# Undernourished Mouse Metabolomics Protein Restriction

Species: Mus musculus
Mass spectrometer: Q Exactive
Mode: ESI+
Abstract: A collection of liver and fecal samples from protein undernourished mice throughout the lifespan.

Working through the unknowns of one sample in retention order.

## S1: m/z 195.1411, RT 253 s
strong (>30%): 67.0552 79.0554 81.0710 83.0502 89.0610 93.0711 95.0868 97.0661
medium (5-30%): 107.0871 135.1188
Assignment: Neutral losses: C2H4O2 to 135.1188. Small ions: 81.0710 C6H9+, 79.0554 C6H7+. No formula scored well. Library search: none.

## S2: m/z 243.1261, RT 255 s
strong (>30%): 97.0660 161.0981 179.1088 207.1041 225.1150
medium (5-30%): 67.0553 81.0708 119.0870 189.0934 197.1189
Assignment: Neutral losses: H2O to 225.1150, 2 H2O to 207.1041, 3 H2O to 189.0934, CH2O2 + H2O to 179.1088. Small ions: 97.0660 C6H9O+, 81.0708 C6H9+, 67.0553 C5H7+. No formula scored well. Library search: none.

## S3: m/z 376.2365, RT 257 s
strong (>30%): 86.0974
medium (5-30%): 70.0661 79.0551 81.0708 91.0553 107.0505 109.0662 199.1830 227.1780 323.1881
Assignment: Small ions: 91.0553 C7H7+, 86.0974 C5H12N+, 81.0708 C6H9+, 79.0551 C6H7+, 70.0661 C4H8N+. Commonly read as 86.0974 (leucine or isoleucine immonium), though other structures fit. No formula scored well. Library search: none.

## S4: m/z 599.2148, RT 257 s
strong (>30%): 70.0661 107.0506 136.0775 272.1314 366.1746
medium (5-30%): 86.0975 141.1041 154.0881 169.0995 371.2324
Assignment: Small ions: 86.0975 C5H12N+, 70.0661 C4H8N+. Commonly read as 86.0975 (leucine or isoleucine immonium), 70.0661 (proline immonium), though other structures fit. No formula scored well. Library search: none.

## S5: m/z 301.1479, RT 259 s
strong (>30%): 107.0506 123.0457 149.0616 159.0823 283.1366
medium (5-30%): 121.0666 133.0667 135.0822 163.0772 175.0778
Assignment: Neutral losses: H2O to 283.1366. No formula scored well. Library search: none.

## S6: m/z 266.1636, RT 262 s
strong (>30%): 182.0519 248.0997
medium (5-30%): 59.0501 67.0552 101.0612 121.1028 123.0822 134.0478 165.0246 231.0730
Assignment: Small ions: 67.0552 C5H7+, 59.0501 C3H7O+. No formula scored well. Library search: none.

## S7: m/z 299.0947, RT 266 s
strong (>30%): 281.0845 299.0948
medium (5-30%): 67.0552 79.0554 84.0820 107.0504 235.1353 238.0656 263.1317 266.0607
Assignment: Neutral losses: H2O to 281.0845. Small ions: 107.0504 C7H7O+, 84.0820 C5H10N+, 79.0554 C6H7+, 67.0552 C5H7+. Commonly read as 84.0820 (lysine or pipecolate immonium), though other structures fit. Candidate ion formulas, none certain: C16H16N2O2P+ 0.20. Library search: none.

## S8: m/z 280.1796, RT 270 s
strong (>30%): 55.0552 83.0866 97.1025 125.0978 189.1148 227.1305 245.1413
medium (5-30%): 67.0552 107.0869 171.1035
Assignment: Neutral losses: H2O + NH3 to 245.1413, C3H9NO2 to 189.1148. Small ions: 83.0866 C6H11+, 67.0552 C5H7+, 55.0552 C4H7+. No formula scored well. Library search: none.

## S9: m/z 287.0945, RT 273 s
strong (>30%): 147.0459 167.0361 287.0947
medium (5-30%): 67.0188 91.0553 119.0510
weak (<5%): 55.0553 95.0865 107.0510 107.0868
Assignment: Small ions: 95.0865 C7H11+, 91.0553 C7H7+, 67.0188 C4H3O+. No formula scored well. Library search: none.

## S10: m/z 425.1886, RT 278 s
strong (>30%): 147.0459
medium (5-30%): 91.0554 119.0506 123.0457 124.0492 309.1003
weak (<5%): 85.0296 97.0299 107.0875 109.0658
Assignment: Small ions: 91.0554 C7H7+. Candidate ion formulas, none certain: C24H26FN2O4+ 0.10. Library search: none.

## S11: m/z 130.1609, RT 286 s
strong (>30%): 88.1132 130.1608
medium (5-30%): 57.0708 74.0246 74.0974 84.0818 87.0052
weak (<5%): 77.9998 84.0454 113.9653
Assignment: Neutral losses: C3H6 to 88.1132, C4H8 to 74.0974. Small ions: 88.1132 C5H14N+, 74.0974 C4H12N+, 57.0708 C4H9+. No formula scored well. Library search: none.

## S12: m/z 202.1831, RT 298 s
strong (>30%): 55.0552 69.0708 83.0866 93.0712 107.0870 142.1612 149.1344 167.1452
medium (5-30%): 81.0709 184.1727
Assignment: Neutral losses: H2O to 184.1727, H2O + NH3 to 167.1452, C2H4O2 to 142.1612. Small ions: 83.0866 C6H11+, 55.0552 C4H7+. No formula scored well. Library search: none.

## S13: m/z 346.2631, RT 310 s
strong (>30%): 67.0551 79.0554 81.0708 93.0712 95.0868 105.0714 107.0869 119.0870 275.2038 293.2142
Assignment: Small ions: 81.0708 C6H9+, 79.0554 C6H7+, 67.0551 C5H7+. No formula scored well. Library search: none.

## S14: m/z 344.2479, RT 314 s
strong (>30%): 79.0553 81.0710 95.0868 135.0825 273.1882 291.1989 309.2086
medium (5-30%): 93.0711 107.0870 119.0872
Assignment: Small ions: 81.0710 C6H9+, 79.0553 C6H7+. No formula scored well. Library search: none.

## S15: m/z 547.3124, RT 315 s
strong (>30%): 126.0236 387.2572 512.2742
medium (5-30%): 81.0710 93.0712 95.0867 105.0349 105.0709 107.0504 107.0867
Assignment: Neutral losses: H2O + NH3 to 512.2742. Small ions: 107.0867 C8H11+, 105.0709 C8H9+, 95.0867 C7H11+, 81.0710 C6H9+. No formula scored well. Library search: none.

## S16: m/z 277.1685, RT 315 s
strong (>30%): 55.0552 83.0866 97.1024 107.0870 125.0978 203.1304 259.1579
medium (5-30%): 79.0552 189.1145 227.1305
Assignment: Neutral losses: H2O to 259.1579. Small ions: 83.0866 C6H11+, 79.0552 C6H7+, 55.0552 C4H7+. No formula scored well. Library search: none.

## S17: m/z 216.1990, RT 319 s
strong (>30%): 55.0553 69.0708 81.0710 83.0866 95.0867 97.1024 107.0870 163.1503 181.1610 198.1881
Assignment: Neutral losses: H2O to 198.1881, H2O + NH3 to 181.1610. No formula scored well. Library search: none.

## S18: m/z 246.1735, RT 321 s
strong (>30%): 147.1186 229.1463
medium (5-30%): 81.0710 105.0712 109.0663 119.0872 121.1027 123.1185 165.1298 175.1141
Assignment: Neutral losses: NH3 to 229.1463. Small ions: 81.0710 C6H9+. No formula scored well. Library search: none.

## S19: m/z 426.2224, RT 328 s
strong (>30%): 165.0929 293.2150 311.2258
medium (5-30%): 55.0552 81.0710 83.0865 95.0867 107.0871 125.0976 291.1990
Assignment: Small ions: 83.0865 C6H11+, 81.0710 C6H9+, 55.0552 C4H7+. No formula scored well. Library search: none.

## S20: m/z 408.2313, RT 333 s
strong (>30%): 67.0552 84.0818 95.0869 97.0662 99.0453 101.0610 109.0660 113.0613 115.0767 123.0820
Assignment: Small ions: 99.0453 C5H7O2+, 84.0818 C5H10N+, 67.0552 C5H7+. Commonly read as 84.0818 (lysine or pipecolate immonium), though other structures fit. No formula scored well. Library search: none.

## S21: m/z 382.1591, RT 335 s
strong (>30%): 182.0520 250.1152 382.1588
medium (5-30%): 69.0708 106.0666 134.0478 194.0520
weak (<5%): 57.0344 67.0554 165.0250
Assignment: Neutral losses: C5H8O4 to 250.1152. Small ions: 69.0708 C5H9+. No formula scored well. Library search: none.

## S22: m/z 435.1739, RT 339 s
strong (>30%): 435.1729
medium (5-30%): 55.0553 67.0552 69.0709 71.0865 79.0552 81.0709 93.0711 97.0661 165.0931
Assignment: Small ions: 81.0709 C6H9+, 79.0552 C6H7+, 71.0865 C5H11+, 69.0709 C5H9+, 67.0552 C5H7+, 55.0553 C4H7+. No formula scored well. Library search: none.

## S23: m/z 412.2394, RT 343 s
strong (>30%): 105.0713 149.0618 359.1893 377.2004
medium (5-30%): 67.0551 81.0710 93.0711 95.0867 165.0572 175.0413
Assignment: Neutral losses: H2O + NH3 to 377.2004. Small ions: 95.0867 C7H11+, 81.0710 C6H9+, 67.0551 C5H7+. No formula scored well. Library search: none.

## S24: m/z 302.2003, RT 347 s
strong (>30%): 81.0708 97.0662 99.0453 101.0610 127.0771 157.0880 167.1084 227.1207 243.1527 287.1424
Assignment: Small ions: 81.0708 C6H9+. No formula scored well. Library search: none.

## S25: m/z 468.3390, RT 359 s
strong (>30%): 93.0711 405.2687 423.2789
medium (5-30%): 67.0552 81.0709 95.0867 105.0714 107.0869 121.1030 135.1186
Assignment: Neutral losses: C2H7N to 423.2789. Small ions: 81.0709 C6H9+, 67.0552 C5H7+. No formula scored well. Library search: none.

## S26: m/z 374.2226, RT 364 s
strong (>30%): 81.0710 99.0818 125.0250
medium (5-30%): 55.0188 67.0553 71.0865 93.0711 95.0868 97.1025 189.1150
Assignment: Small ions: 81.0710 C6H9+, 71.0865 C5H11+, 67.0553 C5H7+, 55.0188 C3H3O+. No formula scored well. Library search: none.

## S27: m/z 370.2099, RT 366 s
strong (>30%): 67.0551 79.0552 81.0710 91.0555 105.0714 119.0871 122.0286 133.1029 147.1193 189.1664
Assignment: Small ions: 81.0710 C6H9+, 79.0552 C6H7+, 67.0551 C5H7+. No formula scored well. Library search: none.

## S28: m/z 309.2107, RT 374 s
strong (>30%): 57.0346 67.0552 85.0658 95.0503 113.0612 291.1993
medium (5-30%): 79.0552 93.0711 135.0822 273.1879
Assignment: Neutral losses: H2O to 291.1993, 2 H2O to 273.1879. Small ions: 95.0503 C6H7O+, 85.0658 C5H9O+, 79.0552 C6H7+, 67.0552 C5H7+, 57.0346 C3H5O+. No formula scored well. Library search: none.

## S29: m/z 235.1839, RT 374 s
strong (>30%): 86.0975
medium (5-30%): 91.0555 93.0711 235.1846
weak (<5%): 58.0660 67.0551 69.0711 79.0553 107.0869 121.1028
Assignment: Small ions: 86.0975 C5H12N+. Commonly read as 86.0975 (leucine or isoleucine immonium), though other structures fit. Candidate ion formulas, none certain: C11H27N2OS+ 0.42. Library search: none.

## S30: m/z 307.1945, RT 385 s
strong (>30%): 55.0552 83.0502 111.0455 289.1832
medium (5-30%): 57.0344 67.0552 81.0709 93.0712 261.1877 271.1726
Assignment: Neutral losses: H2O to 289.1832, 2 H2O to 271.1726, CH2O2 to 261.1877. Small ions: 83.0502 C5H7O+, 81.0709 C6H9+, 67.0552 C5H7+, 57.0344 C3H5O+, 55.0552 C4H7+. No formula scored well. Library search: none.

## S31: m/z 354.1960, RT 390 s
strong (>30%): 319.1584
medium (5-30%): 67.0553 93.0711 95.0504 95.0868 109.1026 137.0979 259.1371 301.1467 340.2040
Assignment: Neutral losses: H2O + NH3 to 319.1584. Small ions: 93.0711 C7H9+, 67.0553 C5H7+. No formula scored well. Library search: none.

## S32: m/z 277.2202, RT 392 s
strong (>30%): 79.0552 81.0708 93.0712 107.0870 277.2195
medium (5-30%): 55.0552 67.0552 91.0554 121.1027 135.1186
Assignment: Small ions: 67.0552 C5H7+, 55.0552 C4H7+. No formula scored well. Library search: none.

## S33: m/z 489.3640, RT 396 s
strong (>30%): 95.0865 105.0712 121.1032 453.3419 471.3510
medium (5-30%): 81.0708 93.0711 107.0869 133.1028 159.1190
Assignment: Neutral losses: H2O to 471.3510, 2 H2O to 453.3419. Small ions: 95.0865 C7H11+, 81.0708 C6H9+. No formula scored well. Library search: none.

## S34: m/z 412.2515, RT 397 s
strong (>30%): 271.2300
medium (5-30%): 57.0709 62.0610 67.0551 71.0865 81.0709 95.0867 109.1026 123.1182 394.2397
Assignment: Candidate ion formulas, none certain: C22H38NO4S+ 0.66; C25H34NO4+ 0.30. If right, neutral C22H37NO4S, [M+H]+. Assuming C22H38NO4S+: assigned ions: 394.2397 C22H36NO3S+, 81.0709 C6H9+, 71.0865 C5H11+, 67.0551 C5H7+, 62.0610 C2H8NO+, 57.0709 C4H9+. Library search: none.
